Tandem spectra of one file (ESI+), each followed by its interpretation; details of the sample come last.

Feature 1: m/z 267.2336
81.070: 2 "C6H9+"
93.071: 4 "C7H9+"
95.086: 6 "C7H11+"
97.030: 4 "C5H5O2+"
105.070: 2 "C8H9+"
107.050: 3 "C7H7O+"
107.087: 2 "C8H11+"
109.065: 3 "C7H9O+"
109.103: 3 "C8H13+"
119.087: 2 "C9H11+"
121.102: 2 "C9H13+"
123.082: 2 "C8H11O+"
125.061: 4 "C7H9O2+"
135.118: 2 "C10H15+"
147.118: 2
173.133: 1
211.171: 25 "C13H23O2+ (loss of C4H8)"
212.174: 3
223.170: 2 "C14H23O2+ (loss of C3H8)"
237.187: 14 "C15H25O2+ (loss of C2H6)"
238.191: 2
267.234: 100 "precursor"
Call: Likely formula C17H30O2 ([M+H]+, ion C17H31O2+). Eluted at 6.6 min.

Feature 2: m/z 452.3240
89.061: 23 "C4H9O2+"
95.085: 4 "C7H11+"
101.097: 8 "C6H13O+"
107.071: 5 "C4H11O3+"
111.045: 13 "C6H7O2+"
121.102: 4 "C9H13+"
145.124: 24 "C8H17O2+"
147.118: 4
155.072: 100 "C8H11O3+"
156.076: 12
157.087: 28 "C8H13O3+"
163.135: 39 "C8H19O3+"
173.082: 19 "C8H13O4+"
217.108: 14 "C10H17O5+"
255.162: 11
261.136: 9
317.197: 20
331.154: 4
449.256: 7
449.288: 8
450.257: 5
450.294: 5
Call: Tentatively Bis[2-(2-butoxyethoxy)ethyl] hexandioate, CCCCOCCOCCOC(=O)CCCCC(=O)OCCOCCOCCCC (C22H42O8, [M+NH4]+). Eluted at 6.6 min.
Candidates for C22H42O8 [M+NH4]+, with the chance of each: Bis[2-(2-butoxyethoxy)ethyl] hexandioate, CCCCOCCOCCOC(=O)CCCCC(=O)OCCOCCOCCCC, p=66%; bis[2-[2-(2-methylpropoxy)ethoxy]ethyl] hexanedioate, CC(C)COCCOCCOC(=O)CCCCC(=O)OCCOCCOCC(C)C, p=5%; not listed, p=29%

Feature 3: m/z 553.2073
105.035: 1
106.050: 4
109.103: 1
149.061: 1 "C9H9O2+"
163.076: 1 "C10H11O2+"
171.117: 1
233.082: 1
333.096: 19
334.100: 4
361.130: 1
370.297: 1
373.135: 1
388.306: 2
389.312: 1
431.170: 15
432.174: 4
433.177: 1
473.348: 1
550.332: 1
550.378: 1
551.355: 2
553.207: 100 "precursor"
Call: Likely formula C28H34O10 ([M+Na]+, ion C28H34NaO10+). Eluted at 6.7 min.
Candidates for C28H34O10 [M+Na]+, with the chance of each: bis[2-(2-benzoyloxyethoxy)ethyl] hexanedioate, O=C(CCCCC(=O)OCCOCCOC(=O)c1ccccc1)OCCOCCOC(=O)c1ccccc1, p=7%; O=C(CCC(=O)OCCOCCOC(=O)c1ccccc1)OCCCOCCCOC(=O)c1ccccc1 (in silico), p=4%; not listed, p=89%

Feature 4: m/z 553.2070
89.059: 1
106.051: 4
133.087: 1 "C6H13O3+"
147.117: 1
149.059: 1
163.078: 2 "C10H11O2+"
233.082: 1
243.101: 1
333.097: 23
334.101: 5
388.309: 1
431.171: 15
432.174: 4
473.347: 2
503.146: 1
537.348: 1
550.332: 1
550.376: 2
550.830: 1
551.326: 2
551.369: 2
553.207: 100 "precursor"
Call: Likely formula C28H34O10 ([M+Na]+, ion C28H34NaO10+). Eluted at 6.7 min.
Candidates for C28H34O10 [M+Na]+, with the chance of each: bis[2-(2-benzoyloxyethoxy)ethyl] hexanedioate, O=C(CCCCC(=O)OCCOCCOC(=O)c1ccccc1)OCCOCCOC(=O)c1ccccc1, p=7%; O=C(CCC(=O)OCCOCCOC(=O)c1ccccc1)OCCCOCCCOC(=O)c1ccccc1 (in silico), p=4%; not listed, p=89%

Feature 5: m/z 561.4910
81.071: 6 "C6H9+"
95.086: 9 "C7H11+"
109.101: 7 "C8H13+"
121.102: 5 "C9H13+"
135.118: 4 "C10H15+"
137.134: 4 "C10H17+"
293.249: 6 "C19H33O2+"
307.265: 10 "C20H35O2+"
321.282: 7 "C21H37O2+"
357.147: 15
358.152: 5
405.377: 6 "C27H49O2+"
419.390: 7 "C28H51O2+"
431.390: 5 "C29H51O2+"
433.405: 6 "C29H53O2+"
435.350: 4 "C27H47O4+"
449.365: 7 "C28H49O4+"
463.380: 5 "C29H51O4+ (loss of C7H14)"
543.482: 13 "C36H63O3+ (loss of H2O)"
544.486: 6
559.385: 22
561.491: 100 "precursor"
Call: Ion formula probably C36H65O4+. A better scan would help confirm this. Eluted at 6.8 min.

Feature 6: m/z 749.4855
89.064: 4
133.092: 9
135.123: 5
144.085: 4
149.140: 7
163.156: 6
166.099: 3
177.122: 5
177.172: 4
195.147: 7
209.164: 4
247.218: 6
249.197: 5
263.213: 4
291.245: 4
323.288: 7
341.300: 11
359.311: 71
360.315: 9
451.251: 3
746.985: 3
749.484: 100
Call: Low-mass fragments fit 163.156 C6H19N4O+, 149.140 C5H17N4O+. Eluted at 6.9 min.

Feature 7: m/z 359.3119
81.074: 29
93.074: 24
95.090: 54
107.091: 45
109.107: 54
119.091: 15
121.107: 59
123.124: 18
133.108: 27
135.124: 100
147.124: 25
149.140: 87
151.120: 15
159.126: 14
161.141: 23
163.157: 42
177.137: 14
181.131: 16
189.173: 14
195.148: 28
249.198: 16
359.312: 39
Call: Low-mass fragments fit 163.157 C6H19N4O+, 161.141 C6H17N4O+, 149.140 C5H17N4O+, 147.124 C5H15N4O+. Eluted at 6.9 min.

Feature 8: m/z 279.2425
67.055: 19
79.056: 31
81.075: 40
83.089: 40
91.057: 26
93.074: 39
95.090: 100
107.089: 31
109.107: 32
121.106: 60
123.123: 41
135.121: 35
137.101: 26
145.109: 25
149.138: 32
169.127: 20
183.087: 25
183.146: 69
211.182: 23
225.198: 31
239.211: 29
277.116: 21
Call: Mass differences fit C5H8 to 211.182. Low-mass fragments fit 79.056 C6H7+, 67.055 C5H7+. Eluted at 7.0 min.

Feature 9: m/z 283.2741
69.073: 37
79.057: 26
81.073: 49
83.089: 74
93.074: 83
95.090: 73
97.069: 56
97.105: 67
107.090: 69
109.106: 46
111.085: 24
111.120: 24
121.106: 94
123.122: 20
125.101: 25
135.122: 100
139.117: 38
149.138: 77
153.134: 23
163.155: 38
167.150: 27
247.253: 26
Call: Mass differences fit 2 H2O to 247.253. Eluted at 7.1 min.

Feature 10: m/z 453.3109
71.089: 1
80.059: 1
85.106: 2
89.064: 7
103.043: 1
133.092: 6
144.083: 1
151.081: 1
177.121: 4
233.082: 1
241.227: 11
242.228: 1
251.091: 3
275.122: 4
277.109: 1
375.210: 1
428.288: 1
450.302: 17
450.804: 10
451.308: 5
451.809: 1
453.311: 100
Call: Ion formula probably C22H45O9+. This spectrum alone may not be enough to confirm it. Eluted at 7.1 min.

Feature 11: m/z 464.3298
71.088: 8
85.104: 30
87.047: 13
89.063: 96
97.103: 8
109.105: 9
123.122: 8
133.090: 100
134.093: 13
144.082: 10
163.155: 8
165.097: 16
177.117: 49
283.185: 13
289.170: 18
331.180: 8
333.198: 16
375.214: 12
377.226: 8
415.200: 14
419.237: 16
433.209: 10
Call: Low-mass fragments fit 163.155 C6H19N4O+. Eluted at 7.2 min.

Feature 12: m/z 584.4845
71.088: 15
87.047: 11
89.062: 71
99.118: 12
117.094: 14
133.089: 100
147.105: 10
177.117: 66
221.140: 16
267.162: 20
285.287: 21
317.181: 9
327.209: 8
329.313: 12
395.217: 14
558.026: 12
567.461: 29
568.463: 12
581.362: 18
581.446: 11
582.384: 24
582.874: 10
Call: Mass differences fit NH3 to 567.461. Low-mass fragments fit 99.118 C7H15+. Eluted at 8.0 min.

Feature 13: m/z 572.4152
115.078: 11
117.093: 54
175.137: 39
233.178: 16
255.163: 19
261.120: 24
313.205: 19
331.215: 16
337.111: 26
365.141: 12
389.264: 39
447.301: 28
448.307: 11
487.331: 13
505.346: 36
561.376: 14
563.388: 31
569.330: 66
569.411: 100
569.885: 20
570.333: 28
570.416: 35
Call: Low-mass fragments fit 117.093 C6H13O2+. Eluted at 8.1 min.

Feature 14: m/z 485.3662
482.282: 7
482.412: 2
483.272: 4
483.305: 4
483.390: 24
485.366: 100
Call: Ion formula probably C29H50NaO4+. Another ion of the same compound would help confirm this. Eluted at 8.2 min.

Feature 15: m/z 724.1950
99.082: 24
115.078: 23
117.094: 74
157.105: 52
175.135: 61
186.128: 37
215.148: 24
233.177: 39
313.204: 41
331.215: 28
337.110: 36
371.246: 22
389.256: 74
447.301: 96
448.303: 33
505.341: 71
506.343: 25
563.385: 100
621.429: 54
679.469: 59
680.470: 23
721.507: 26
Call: Low-mass fragments fit 115.078 C6H11O2+, 99.082 C6H11O+. Eluted at 9.2 min.

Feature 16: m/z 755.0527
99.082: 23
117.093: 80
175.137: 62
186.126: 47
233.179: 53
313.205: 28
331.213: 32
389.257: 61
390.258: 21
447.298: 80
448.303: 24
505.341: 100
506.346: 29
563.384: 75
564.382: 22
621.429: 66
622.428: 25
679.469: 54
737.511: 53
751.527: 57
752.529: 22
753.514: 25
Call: Low-mass fragments fit 117.093 C6H13O2+, 99.082 C6H11O+. Eluted at 9.4 min.

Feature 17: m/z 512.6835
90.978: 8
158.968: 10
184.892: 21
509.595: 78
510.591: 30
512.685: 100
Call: Likely inorganic or metal-containing ion. Eluted at 9.4 min.

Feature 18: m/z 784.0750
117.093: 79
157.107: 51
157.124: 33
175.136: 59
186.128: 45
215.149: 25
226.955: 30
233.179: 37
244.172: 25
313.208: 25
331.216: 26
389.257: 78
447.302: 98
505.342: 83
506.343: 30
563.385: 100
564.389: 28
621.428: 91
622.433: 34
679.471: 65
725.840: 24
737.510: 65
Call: Low-mass fragments fit 157.124 C9H17O2+. Eluted at 9.6 min.

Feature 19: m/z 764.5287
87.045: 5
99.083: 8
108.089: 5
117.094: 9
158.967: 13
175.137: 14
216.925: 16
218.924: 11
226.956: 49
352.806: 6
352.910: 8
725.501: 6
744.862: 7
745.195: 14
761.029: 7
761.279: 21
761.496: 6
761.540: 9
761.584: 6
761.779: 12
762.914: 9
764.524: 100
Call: Ion formula probably C43H75NO8P+. A better scan would help confirm this. Eluted at 9.6 min.

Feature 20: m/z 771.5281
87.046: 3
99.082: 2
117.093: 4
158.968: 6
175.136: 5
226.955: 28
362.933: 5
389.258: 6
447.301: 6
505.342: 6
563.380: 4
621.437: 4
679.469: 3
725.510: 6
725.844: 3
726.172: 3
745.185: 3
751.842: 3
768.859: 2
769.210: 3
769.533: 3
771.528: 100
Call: Low-mass fragments fit 117.093 C6H13O2+, 99.082 C6H11O+, 87.046 C4H7O2+. Eluted at 9.7 min.

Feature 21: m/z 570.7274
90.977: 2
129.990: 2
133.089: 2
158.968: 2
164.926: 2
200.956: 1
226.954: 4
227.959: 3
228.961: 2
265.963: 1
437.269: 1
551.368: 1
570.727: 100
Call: Likely inorganic or metal-containing ion. A better scan would help confirm this. Eluted at 9.9 min.

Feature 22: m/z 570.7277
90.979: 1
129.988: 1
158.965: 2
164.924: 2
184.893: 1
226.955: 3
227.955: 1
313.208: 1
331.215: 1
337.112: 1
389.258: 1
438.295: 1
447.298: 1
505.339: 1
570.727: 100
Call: Likely inorganic or metal-containing ion. Eluted at 9.9 min.

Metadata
Sample origin: Homo sapiens
Acquired on: impact
Study design: Fecal metabolomics of children and adolescents with type 1 diabetes compared with healthy controls. Stool extracts were analysed by untargeted LC-MS/MS, with solvent, resuspension and no-injection blanks and standard mixes as controls.
Run details: clinical group: healthy; material: feces; method: C18 reverse phase, positive ESI, Bruker Maxis Impact; extract: methanol-water (1:1)
Dataset: SEED Grants - - Fecal
Keywords: GNPS, SEED Grants, Metabolomics, Fecal
